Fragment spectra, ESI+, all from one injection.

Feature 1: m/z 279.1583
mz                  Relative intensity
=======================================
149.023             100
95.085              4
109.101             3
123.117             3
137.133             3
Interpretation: Tentatively Dibutyl phthalate, CCCCOC(=O)c1ccccc1C(=O)OCCCC or a related isomer (C16H22O4, [M+H]+). Likely class: Benzene and substituted derivatives. Estimated probability 0.51. RT = 506 s.
Peak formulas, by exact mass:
149.023: C8H5O3+
95.085: C7H11+
Structure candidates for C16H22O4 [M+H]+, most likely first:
0.51 Dibutyl phthalate, CCCCOC(=O)c1ccccc1C(=O)OCCCC
0.07 Diisobutyl phthalate, CC(C)COC(=O)c1ccccc1C(=O)OCC(C)C
0.05 MEHP, CCCCC(CC)COC(=O)c1ccccc1C(=O)O
0.37 other

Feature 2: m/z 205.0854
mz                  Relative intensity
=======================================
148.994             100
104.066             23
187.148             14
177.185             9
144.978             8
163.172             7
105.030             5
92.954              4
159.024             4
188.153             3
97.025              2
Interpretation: Tentative composition C12H13O3+. A better scan would help confirm this. Some main peaks are unassigned, so the spectrum may be mixed. RT = 514 s

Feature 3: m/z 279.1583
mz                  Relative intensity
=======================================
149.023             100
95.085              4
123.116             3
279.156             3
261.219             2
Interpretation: Tentatively Dibutyl phthalate, CCCCOC(=O)c1ccccc1C(=O)OCCCC or a related isomer (C16H22O4, [M+H]+). Likely class: Benzene and substituted derivatives. Estimated probability 0.52. RT = 518 s.
Peak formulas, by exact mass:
279.156: C16H23O4+ (precursor)
149.023: C8H5O3+
95.085: C7H11+
Structure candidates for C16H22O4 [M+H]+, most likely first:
0.52 Dibutyl phthalate, CCCCOC(=O)c1ccccc1C(=O)OCCCC
0.07 Diisobutyl phthalate, CC(C)COC(=O)c1ccccc1C(=O)OCC(C)C
0.05 MEHP, CCCCC(CC)COC(=O)c1ccccc1C(=O)O
0.36 other

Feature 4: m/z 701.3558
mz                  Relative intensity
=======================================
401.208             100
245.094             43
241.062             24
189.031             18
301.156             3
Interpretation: Tentative composition C35H59O10P2+. Estimated probability 0.75. RT = 520 s.
Peak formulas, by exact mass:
401.208: C20H34O6P+
245.094: C11H18O4P+
241.062: C11H14O4P+
189.031: C7H10O4P+

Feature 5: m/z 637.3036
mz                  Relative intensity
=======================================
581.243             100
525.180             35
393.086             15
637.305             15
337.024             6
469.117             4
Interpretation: Mass differences fit C4H8 to 581.243. Tentative formulas, best first: C29H49O15+ (score 0.74, explains 93%). If right, neutral C29H48O15, [M+H]+. Assuming C29H49O15+: peaks explained: 581.243 C25H41O15+, 525.180 C21H33O15+, 393.086 C11H21O15+, 337.024 C7H13O15+. RT = 523 s

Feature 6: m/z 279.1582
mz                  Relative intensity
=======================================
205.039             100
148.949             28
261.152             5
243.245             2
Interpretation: Tentative composition C16H23O4+. Some main peaks are unassigned, so the spectrum may be mixed. RT = 530 s

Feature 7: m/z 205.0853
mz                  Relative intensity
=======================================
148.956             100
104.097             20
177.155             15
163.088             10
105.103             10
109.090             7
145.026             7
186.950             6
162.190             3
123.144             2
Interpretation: Tentative composition C12H13O3+. A better scan would help confirm this. Some main peaks are unassigned, so the spectrum may be mixed. RT = 537 s

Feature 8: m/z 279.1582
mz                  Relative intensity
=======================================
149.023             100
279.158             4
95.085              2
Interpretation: C16H23O4+; most likely C16H22O4 as [M+H]+. No structure assigned. Likely class: Benzene and substituted derivatives. Estimated probability 0.80. RT = 539 s.
Peak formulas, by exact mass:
279.158: C16H23O4+ (precursor)
149.023: C8H5O3+
Structure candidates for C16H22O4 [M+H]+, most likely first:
0.27 Dibutyl phthalate, CCCCOC(=O)c1ccccc1C(=O)OCCCC
0.05 Diisobutyl phthalate, CC(C)COC(=O)c1ccccc1C(=O)OCC(C)C
0.05 Octyl hydrogen phthalate, CCCCCCCCOC(=O)c1ccccc1C(=O)O
0.63 other

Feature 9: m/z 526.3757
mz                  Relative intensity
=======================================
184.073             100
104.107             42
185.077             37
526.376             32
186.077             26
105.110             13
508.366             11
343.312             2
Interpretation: Ion formula C26H55NO7P+; adduct and structure open. Likely class: Glycerophospholipids. What was isolated is the M+2 isotope of that ion. Estimated probability 0.97. RT = 543 s

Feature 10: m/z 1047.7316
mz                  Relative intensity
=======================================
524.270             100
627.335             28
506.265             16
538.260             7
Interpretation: Ion formula C52H109N2O14P2+; adduct and structure open. A better scan would help confirm this. Some main peaks are unassigned, so the spectrum may be mixed. RT = 546 s

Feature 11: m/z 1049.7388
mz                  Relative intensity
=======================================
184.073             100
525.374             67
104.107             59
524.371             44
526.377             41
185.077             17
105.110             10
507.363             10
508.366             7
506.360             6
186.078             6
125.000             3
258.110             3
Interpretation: Tentative composition C52H109N2O14P2+. What was isolated is the M+2 isotope of that ion. RT = 548 s

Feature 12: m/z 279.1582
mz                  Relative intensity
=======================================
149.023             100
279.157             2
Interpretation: C16H23O4+; most likely C16H22O4 as [M+H]+. No structure assigned. Likely class: Benzene and substituted derivatives. A better scan would help confirm this. Estimated probability 0.89. RT = 550 s.
Peak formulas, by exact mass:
279.157: C16H23O4+ (precursor)
149.023: C8H5O3+
Structure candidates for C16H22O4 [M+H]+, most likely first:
0.30 Dibutyl phthalate, CCCCOC(=O)c1ccccc1C(=O)OCCCC
0.04 Octyl hydrogen phthalate, CCCCCCCCOC(=O)c1ccccc1C(=O)O
0.04 Diisobutyl phthalate, CC(C)COC(=O)c1ccccc1C(=O)OCC(C)C
0.62 other

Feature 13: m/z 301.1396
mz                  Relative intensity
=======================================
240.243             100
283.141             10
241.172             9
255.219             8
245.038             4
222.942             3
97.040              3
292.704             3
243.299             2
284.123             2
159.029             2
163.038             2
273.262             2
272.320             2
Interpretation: Ion formula C16H22NaO4+; adduct and structure open. This ion alone may not settle the call. RT = 552 s

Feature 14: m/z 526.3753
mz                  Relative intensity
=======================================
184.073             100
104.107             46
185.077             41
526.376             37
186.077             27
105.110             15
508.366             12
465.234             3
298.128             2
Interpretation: Ion formula C26H55NO7P+; adduct and structure open. Likely class: Glycerophospholipids. What was isolated is the M+2 isotope of that ion. Estimated probability 0.91. RT = 555 s

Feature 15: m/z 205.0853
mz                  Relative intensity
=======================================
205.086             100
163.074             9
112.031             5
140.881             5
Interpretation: Tentative composition C12H13O3+. A better scan would help confirm this. RT = 566 s

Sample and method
Organism: Homo sapiens
Instrument: LTQ Velos ETD
Material: blood plasma
Clinical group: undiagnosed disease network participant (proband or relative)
Method: LC-MS/MS lipidomics positive mode
Dataset: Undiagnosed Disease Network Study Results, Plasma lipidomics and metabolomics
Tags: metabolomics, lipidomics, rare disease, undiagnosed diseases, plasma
